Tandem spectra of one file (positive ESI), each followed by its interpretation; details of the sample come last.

Spectrum(title="F1", chargeState="1+", precursor=492.3432, mass=[320.3312, 338.3418, 492.3443, 95.0856, 81.0701, 474.3331, 109.1013, 69.0703, 67.0546, 107.0856, 83.0857, 93.0700, 121.1013, 70.0655, 135.1169, 97.1012, 98.9842, 68.0499], rel=[999, 755, 419, 360, 348, 333, 220, 220, 184, 166, 160, 154, 153, 130, 130, 130, 128, 127], assignment=["C22H42N+", "C22H44NO+", "C25H51NO6P+ (precursor)", "C7H11+", "C6H9+", "C25H49NO5P+", "C8H13+", "C5H9+", "C5H7+", "C8H11+", "C6H11+", "C7H9+", "", "C4H8N+", "C10H15+", "C7H13+", "H4O4P+", "C4H6N+"])
Tentatively the lipid LPE O-20:2 (C25H50NO6P, [M+H]+). This scan alone may not settle the call. RT = 5.6 min

Spectrum(title="F2", chargeState="1+", precursor=572.3786, mass=[197.1174, 141.0547, 127.0391, 83.0494, 153.1275, 215.1281, 179.1068, 97.0649, 123.0441, 95.0856, 151.1119, 135.1169, 95.0492, 107.0856, 109.1013, 69.0702, 67.0546, 323.2215], rel=[999, 364, 357, 353, 275, 252, 247, 188, 179, 79, 73, 55, 53, 50, 50, 46, 44, 35], assignment=["C11H17O3+", "C7H9O3+", "C6H7O3+", "C5H7O+", "C10H17O+", "C11H19O4+", "C11H15O2+", "C6H9O+", "C7H7O2+", "C7H11+", "C10H15O+", "C10H15+", "C6H7O+", "C8H11+", "C8H13+", "C5H9+", "C5H7+", ""])
Likely formula C30H50O9 ([M+NH4]+, ion C30H54NO9+). RT = 5.6 min

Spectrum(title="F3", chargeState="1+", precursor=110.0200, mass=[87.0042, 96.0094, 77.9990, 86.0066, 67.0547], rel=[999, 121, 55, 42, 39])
Probably not a sample metabolite as such: magnesium adduct ion, MgC2H4N3O+. This scan alone may not settle the call. RT = 5.6 min

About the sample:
Species: Homo sapiens
MS platform: Q Exactive
Material: feces
Method: C18 positive ESI, Q Exactive
Extract: ethanol-water (9:1)
Clinical group: healthy
Study: Amerindians UrbanizationGradient
Tags: feces, urine, skin, urban
Repository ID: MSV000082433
